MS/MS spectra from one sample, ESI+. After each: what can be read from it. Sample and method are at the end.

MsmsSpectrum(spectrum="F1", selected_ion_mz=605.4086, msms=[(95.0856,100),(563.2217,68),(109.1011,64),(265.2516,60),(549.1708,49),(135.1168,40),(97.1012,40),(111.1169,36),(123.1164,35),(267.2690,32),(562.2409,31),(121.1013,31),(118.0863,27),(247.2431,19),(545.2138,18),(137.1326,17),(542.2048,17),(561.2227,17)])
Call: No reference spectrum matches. No confident formula. By mass alone: 137.1326 C10H17+, 135.1168 C10H15+, 123.1164 C9H15+, 121.1013 C9H13+, 118.0863 C5H12NO2+, 111.1169 C8H15+, 109.1011 C8H13+, 97.1012 C7H13+, 95.0856 C7H11+. tR 11.1 min.

MsmsSpectrum(spectrum="F2", selected_ion_mz=399.2510, precursor_charge="1+", msms=[(199.0725,100,"C6H16O5P+"),(98.9842,63,"H4O4P+"),(143.0102,57,"C2H8O5P+"),(101.0960,33,"C6H13O+"),(124.9996,24,"C2H6O4P+"),(111.0441,19,"C6H7O2+"),(101.0597,14,"C5H9O2+"),(296.2946,12),(213.0541,11),(129.0544,5,"C6H9O3+"),(299.1627,5,"C12H28O6P+")])
Call: [M+H]+ of C18H39O7P; probably Tri(butoxyethyl)phosphate, CCCCOCCOP(=O)(OCCOCCCC)OCCOCCCC or a near isomer. tR 12.0 min.
Chance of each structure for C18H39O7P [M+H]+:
- Tri(butoxyethyl)phosphate, CCCCOCCOP(=O)(OCCOCCCC)OCCOCCCC: 44%
- other: 56%

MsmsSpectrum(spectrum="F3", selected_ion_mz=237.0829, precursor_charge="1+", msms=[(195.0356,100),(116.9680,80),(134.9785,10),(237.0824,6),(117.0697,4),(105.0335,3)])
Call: Likely calcium adduct ion: CaC8H21O3S+. tR 10.4 min.

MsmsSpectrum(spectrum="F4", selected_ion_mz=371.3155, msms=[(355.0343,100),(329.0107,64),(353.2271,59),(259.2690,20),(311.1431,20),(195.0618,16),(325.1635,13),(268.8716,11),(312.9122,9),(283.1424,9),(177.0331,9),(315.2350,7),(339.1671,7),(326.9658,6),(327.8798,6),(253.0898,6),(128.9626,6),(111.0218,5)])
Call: Ion formula C22H43O4+; adduct and structure open. This scan alone may not settle the call. Much of the strong signal is not assigned to this ion. tR 12.9 min.

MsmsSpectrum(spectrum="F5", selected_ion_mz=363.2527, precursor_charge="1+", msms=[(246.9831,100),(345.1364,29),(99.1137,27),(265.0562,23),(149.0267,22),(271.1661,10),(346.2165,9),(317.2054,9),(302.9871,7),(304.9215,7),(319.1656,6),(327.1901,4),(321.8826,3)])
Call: Ion formula C22H35O4+; adduct and structure open. This scan alone may not settle the call. Much of the strong signal is not assigned to this ion. tR 10.4 min.

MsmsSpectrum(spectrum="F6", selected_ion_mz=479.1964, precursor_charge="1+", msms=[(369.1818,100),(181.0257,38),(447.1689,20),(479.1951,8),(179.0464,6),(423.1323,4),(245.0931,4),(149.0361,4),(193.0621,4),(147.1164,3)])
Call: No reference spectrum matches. Ranked ion formulas (unconfirmed): C21H37O8P2+, score 0.17. Precursor loses CH4O to 447.1689. tR 10.8 min.

MsmsSpectrum(spectrum="F7", selected_ion_mz=428.8914, msms=[(98.9842,100),(208.9529,58,"C3H8Cl2O4P+"),(318.9217,10),(359.0279,9),(341.0173,6),(149.0447,3)])
Call: [M+H]+ of C9H15Cl6O4P; probably Tris(1,3-dichloro-2-propyl) phosphate, O=P(OC(CCl)CCl)(OC(CCl)CCl)OC(CCl)CCl or a near isomer. tR 12.8 min.
Chance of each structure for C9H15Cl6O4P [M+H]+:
- Tris(1,3-dichloro-2-propyl) phosphate, O=P(OC(CCl)CCl)(OC(CCl)CCl)OC(CCl)CCl: 40%
- other: 60%

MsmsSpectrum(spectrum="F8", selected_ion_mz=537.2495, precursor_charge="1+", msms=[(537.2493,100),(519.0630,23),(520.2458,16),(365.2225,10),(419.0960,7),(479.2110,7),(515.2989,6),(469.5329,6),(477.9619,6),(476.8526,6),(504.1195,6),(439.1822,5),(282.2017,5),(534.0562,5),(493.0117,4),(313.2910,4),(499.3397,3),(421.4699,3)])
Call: Reads as siloxane background ion. This scan alone may not settle the call. tR 13.2 min.

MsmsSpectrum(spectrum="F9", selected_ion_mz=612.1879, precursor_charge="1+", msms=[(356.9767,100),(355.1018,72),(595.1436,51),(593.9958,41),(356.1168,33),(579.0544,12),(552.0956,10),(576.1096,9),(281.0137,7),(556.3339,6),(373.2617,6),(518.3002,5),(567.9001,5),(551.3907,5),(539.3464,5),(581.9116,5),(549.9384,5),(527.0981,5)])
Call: Reads as siloxane background ion. This scan alone may not settle the call. tR 10.5 min.

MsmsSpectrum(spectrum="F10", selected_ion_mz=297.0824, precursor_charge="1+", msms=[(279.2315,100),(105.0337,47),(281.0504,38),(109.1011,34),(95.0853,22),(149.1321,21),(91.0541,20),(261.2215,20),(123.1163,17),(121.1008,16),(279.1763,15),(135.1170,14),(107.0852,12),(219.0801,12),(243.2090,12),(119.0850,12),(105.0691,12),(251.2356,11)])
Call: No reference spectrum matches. No confident formula. By mass alone: 119.0850 C9H11+, 107.0852 C8H11+, 95.0853 C7H11+, 91.0541 C7H7+. tR 10.0 min.

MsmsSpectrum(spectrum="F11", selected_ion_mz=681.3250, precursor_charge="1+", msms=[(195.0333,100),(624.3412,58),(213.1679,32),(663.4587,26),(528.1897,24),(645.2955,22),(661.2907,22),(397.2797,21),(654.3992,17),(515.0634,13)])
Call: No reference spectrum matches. Ranked ion formulas (unconfirmed): C41H44F3N4S+, score 0.10. tR 13.6 min.

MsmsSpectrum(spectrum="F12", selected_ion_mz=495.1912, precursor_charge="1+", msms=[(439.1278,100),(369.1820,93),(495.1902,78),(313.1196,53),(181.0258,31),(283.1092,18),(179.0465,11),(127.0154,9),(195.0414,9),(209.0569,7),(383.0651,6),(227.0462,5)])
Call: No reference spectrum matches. Ranked ion formulas (unconfirmed): C21H37O9P2+, score 0.81. The first would be C21H36O9P2 as [M+H]+. If C21H37O9P2+: assigned ions: 439.1278 C17H29O9P2+, 383.0651 C13H21O9P2+, 369.1820 C19H30O5P+, 313.1196 C15H22O5P+, 283.1092 C14H20O4P+, 227.0462 C10H12O4P+, 209.0569 C7H14O5P+, 195.0414 C6H12O5P+, 181.0258 C5H10O5P+, 179.0465 C6H12O4P+, 127.0154 C2H8O4P+. Precursor loses C4H8 to 439.1278. tR 10.9 min.

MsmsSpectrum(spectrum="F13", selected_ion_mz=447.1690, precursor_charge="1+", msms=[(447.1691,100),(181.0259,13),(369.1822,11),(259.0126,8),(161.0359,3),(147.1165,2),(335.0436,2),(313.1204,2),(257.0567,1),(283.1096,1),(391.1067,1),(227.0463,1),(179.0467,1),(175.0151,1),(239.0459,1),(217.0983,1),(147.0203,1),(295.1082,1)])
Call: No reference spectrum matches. Ranked ion formulas (unconfirmed): C20H33O7P2+, score 0.18. By mass alone: 147.1165 C11H15+. tR 11.5 min.

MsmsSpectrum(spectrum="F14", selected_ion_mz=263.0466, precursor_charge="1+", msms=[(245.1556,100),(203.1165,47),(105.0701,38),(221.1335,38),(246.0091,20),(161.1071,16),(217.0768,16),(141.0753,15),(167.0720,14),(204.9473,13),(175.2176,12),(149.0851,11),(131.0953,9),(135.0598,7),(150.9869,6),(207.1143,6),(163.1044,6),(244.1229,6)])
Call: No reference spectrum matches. No confident formula. By mass alone: 105.0701 C8H9+. tR 10.8 min.

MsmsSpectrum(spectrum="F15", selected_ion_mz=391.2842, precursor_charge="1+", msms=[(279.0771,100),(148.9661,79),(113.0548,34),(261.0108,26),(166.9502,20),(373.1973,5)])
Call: Best ion formula, uncertain: C24H39O4+. Much of the strong signal is not assigned to this ion. tR 9.7 min.

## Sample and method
Organism or sample type: Homo sapiens
Mass spectrometer: LTQ Orbitrap Velos
Extract: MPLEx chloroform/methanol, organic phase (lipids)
Treatment: pandemic H1N1 influenza virus (Cal04)
Material: cultured lung cells, lipid extract
Strain: Calu-3
Time: 7 h
Method: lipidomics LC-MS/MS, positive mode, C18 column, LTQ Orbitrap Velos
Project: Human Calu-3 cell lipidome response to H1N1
